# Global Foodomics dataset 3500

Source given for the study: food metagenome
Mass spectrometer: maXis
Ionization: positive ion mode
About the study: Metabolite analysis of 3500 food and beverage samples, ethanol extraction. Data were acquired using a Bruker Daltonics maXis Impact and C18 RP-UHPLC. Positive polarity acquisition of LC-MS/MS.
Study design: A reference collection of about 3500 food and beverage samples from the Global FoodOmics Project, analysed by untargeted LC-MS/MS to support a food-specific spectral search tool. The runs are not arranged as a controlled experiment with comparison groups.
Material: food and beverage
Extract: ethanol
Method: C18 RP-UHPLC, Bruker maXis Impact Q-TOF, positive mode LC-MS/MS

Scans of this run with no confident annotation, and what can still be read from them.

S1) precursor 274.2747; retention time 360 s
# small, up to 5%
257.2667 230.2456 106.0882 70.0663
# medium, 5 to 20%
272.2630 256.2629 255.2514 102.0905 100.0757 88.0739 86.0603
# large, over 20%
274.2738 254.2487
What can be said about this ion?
The ion is C16H36NO2+.

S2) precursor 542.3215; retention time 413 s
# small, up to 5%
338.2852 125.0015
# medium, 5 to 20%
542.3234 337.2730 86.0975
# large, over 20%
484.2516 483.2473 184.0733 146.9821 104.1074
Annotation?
C26H50NNaO7P+; most likely C26H50NO7P as [M+Na]+. No structure assigned. Likely class: Glycerophospholipids. Estimated probability 0.93.
Fragment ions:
  104.1074: C5H14NO+
  146.9821: C2H5NaO4P+
  337.2730: C21H37O3+
  483.2473: C23H41NaO7P+ loss of C3H9N
  542.3234: C26H50NNaO7P+ precursor

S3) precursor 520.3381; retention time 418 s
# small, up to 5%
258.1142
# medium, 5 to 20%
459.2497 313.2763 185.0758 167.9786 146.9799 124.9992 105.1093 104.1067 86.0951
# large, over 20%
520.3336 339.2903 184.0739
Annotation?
Tentatively the lipid LPC 18:2 (C26H50NO7P, [M+H]+). Estimated probability 0.61.
Fragment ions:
  104.1067: C5H14NO+
  124.9992: C2H6O4P+
  184.0739: C5H15NO4P+
  520.3336: C26H51NO7P+ precursor

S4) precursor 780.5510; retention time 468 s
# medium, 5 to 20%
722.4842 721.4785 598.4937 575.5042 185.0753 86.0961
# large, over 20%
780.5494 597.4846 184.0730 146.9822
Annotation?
Best ion formula, uncertain: C42H80NNaO8P+. Likely class: Glycerophospholipids. Estimated probability 0.62.
Fragment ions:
  86.0961: C5H12N+
  146.9822: C2H5NaO4P+
  575.5042: C37H67O4+
  721.4785: C39H71NaO8P+ loss of C3H9N
  780.5494: C42H80NNaO8P+ precursor

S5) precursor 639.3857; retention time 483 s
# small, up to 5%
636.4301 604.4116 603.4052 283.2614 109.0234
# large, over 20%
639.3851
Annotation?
Best ion formula, uncertain: C36H60ClO5S+.

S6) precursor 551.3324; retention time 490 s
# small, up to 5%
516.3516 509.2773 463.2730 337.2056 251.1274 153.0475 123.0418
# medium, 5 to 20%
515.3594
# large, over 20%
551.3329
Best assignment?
Best ion formula, uncertain: C26H53ClNaO8+. This ion alone may not settle the call.

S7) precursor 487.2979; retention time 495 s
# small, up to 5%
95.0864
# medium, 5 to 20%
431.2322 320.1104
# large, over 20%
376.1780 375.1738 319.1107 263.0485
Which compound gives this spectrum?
Best ion formula, uncertain: C29H44O4P+. This scan alone may not settle the call.

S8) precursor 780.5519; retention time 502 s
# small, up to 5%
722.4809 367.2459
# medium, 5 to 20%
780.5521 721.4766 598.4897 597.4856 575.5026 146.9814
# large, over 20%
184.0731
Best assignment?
Best ion formula, uncertain: C42H80NNaO8P+. Likely class: Glycerophospholipids. Estimated probability 0.62.
Fragment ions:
  146.9814: C2H5NaO4P+
  367.2459: C19H36NaO5+
  575.5026: C37H67O4+
  721.4766: C39H71NaO8P+ loss of C3H9N
  780.5521: C42H80NNaO8P+ precursor

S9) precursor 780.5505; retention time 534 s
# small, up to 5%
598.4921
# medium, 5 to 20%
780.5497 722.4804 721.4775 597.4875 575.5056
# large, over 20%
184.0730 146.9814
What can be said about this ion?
Best ion formula, uncertain: C42H80NNaO8P+. Likely class: Glycerophospholipids. Estimated probability 0.62.
Fragment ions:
  146.9814: C2H5NaO4P+
  597.4875: C39H65O4+ loss of C3H15NNaO4P
  721.4775: C39H71NaO8P+ loss of C3H9N
  780.5497: C42H80NNaO8P+ precursor

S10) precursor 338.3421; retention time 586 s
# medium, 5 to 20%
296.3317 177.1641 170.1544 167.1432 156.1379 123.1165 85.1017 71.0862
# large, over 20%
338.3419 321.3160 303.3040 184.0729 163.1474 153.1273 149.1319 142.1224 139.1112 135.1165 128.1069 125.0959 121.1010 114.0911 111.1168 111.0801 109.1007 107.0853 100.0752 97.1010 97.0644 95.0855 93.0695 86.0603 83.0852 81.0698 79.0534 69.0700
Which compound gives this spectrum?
C22H44NO+; most likely C22H43NO as [M+H]+. No structure assigned. Likely class: Fatty Acyls. Estimated probability 0.96.
Fragment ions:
  69.0700: C5H9+
  71.0862: C5H11+
  79.0534: C6H7+
  81.0698: C6H9+
  83.0852: C6H11+
  85.1017: C6H13+
  86.0603: C4H8NO+
  93.0695: C7H9+
  95.0855: C7H11+
  97.0644: C6H9O+
  97.1010: C7H13+
  100.0752: C5H10NO+
  107.0853: C8H11+
  109.1007: C8H13+
  111.0801: C7H11O+
  111.1168: C8H15+
  114.0911: C6H12NO+
  121.1010: C9H13+
  123.1165: C9H15+
  125.0959: C8H13O+
  128.1069: C7H14NO+
  135.1165: C10H15+
  139.1112: C9H15O+ loss of C13H29N
  142.1224: C8H16NO+ loss of C14H28
  149.1319: C11H17+ loss of C11H27NO
  153.1273: C10H17O+ loss of C12H27N
  156.1379: C9H18NO+ loss of C13H26
  163.1474: C12H19+ loss of C10H25NO
  167.1432: C11H19O+ loss of C11H25N
  170.1544: C10H20NO+ loss of C12H24
  177.1641: C13H21+ loss of C9H23NO
  296.3317: C20H42N+ loss of C2H2O
  303.3040: C22H39+ loss of H2O + NH3
  338.3419: C22H44NO+ precursor

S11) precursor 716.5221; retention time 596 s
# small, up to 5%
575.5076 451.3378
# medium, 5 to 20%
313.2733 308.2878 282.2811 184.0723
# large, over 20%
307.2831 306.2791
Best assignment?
C39H75NO8P+; most likely C39H74NO8P as [M+H]+. No structure assigned. Likely class: Glycerophospholipids. This scan alone may not settle the call. Estimated probability 0.92.
Fragment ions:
  184.0723: C5H15NO4P+
  306.2791: C20H36NO+
  313.2733: C19H37O3+

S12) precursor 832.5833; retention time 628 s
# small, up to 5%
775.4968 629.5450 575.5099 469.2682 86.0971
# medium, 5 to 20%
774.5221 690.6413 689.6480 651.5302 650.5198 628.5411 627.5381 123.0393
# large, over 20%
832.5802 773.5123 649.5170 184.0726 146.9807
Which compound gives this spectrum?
Best ion formula, uncertain: C46H84NNaO8P+. Likely class: Glycerophospholipids. Estimated probability 0.61.
Fragment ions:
  86.0971: C5H12N+
  146.9807: C2H5NaO4P+
  469.2682: C23H43NaO6P+
  832.5802: C46H84NNaO8P+ precursor

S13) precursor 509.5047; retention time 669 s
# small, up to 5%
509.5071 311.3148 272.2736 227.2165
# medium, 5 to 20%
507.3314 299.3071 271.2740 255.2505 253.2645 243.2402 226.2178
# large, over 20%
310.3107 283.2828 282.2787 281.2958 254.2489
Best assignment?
The ion is C32H65N2O2+. This scan alone may not settle the call.

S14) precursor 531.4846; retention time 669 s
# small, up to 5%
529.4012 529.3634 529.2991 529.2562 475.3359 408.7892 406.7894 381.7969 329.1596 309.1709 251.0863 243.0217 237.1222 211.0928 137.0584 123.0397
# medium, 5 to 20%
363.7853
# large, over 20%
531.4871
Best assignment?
Best ion formula, uncertain: C32H64N2NaO2+. This ion alone may not settle the call.

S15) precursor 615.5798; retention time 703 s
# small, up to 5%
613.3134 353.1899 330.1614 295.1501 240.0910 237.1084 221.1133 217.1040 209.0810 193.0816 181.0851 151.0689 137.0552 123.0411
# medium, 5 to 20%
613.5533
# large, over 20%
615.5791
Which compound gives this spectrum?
Reads as inorganic or metal-containing ion. This scan alone may not settle the call. Estimated probability 0.78.
